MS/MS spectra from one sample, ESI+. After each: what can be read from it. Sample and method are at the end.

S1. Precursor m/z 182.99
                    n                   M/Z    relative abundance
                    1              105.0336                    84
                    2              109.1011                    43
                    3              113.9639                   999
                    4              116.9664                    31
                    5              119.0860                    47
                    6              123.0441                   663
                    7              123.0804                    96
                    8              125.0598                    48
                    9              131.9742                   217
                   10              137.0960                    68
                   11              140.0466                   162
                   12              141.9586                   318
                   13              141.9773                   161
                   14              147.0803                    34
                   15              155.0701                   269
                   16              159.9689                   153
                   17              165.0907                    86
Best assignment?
Reads as inorganic or metal-containing ion. This scan alone may not settle the call. RT 1.9 min.

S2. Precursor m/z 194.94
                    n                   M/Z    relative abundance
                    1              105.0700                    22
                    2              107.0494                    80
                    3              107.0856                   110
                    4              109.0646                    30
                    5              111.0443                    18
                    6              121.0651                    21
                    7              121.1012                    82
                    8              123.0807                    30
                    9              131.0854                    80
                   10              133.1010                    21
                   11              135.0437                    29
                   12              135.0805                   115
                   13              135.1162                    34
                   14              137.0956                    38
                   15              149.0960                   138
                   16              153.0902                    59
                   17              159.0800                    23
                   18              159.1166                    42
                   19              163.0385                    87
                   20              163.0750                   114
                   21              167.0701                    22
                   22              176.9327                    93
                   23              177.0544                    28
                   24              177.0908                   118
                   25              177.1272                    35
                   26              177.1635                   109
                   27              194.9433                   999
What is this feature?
No formula scored well. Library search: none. RT 1.8 min.

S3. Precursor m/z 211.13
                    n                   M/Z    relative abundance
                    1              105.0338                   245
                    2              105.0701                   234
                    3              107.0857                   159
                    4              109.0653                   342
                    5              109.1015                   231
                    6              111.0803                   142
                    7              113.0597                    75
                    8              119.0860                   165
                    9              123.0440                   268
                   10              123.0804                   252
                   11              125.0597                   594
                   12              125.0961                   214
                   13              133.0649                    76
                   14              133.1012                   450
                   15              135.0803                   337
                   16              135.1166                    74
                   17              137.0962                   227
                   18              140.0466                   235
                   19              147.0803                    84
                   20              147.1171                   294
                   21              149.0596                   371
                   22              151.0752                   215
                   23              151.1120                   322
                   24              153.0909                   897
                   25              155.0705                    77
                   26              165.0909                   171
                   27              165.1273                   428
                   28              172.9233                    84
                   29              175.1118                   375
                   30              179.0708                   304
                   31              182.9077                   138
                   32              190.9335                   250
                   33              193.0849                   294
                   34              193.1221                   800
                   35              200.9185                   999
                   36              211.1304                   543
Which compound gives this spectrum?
Small ions: 137.0962 C9H13O+, 135.0803 C9H11O+. No formula scored well. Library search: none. RT 1.9 min.

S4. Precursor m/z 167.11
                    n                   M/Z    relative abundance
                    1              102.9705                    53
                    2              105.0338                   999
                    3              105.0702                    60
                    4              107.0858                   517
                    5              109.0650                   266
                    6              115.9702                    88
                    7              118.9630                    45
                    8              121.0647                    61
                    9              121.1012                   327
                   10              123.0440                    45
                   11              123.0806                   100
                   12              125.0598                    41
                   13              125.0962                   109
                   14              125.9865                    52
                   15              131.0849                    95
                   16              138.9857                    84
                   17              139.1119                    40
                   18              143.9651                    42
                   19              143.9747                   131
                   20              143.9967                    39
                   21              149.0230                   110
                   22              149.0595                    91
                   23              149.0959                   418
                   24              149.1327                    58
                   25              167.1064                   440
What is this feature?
No formula scored well. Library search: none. RT 1.9 min.

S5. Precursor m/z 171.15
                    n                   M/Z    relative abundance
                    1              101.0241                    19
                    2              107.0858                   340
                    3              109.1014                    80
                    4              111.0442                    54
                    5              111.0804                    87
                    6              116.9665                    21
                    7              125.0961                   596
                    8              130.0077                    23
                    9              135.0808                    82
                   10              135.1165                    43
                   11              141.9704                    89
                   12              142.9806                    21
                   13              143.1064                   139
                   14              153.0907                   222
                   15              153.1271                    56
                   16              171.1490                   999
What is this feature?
Small ions: 125.0961 C8H13O+, 111.0804 C7H11O+, 109.1014 C8H13+. No formula scored well. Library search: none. RT 1.8 min.

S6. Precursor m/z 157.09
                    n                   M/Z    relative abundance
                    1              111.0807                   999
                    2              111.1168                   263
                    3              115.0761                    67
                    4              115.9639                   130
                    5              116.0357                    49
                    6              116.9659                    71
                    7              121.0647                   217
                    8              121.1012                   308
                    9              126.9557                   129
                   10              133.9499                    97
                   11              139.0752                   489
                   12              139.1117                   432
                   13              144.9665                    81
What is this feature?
Small ions: 111.1168 C8H15+. No formula scored well. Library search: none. RT 1.9 min.

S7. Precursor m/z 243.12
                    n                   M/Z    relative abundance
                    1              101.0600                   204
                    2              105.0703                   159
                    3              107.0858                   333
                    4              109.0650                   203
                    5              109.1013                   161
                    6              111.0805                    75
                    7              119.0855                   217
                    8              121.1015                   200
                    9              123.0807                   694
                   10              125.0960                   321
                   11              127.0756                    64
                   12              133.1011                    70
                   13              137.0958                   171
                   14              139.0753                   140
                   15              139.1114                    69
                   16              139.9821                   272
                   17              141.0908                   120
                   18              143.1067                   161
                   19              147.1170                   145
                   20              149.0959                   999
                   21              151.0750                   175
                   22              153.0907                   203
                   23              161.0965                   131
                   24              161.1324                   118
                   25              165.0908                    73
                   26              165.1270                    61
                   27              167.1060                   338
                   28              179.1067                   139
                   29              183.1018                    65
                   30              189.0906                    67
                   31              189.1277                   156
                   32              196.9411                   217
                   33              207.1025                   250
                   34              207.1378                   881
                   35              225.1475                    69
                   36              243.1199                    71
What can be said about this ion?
Small ions: 143.1067 C8H15O2+, 133.1011 C10H13+, 119.0855 C9H11+, 107.0858 C8H11+, 105.0703 C8H9+, 101.0600 C5H9O2+. No formula scored well. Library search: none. RT 1.9 min.

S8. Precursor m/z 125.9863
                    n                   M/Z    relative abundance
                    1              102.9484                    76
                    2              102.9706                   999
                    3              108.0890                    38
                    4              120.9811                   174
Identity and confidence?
Reads as inorganic or metal-containing ion. RT 1.8 min.

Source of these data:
Listed for the study as a whole: Homo sapiens, Felis catus
MS platform: qExactive
Sample: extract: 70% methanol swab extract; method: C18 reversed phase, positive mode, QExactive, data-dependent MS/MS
Dataset: Fermentation Festival Samples GNPS
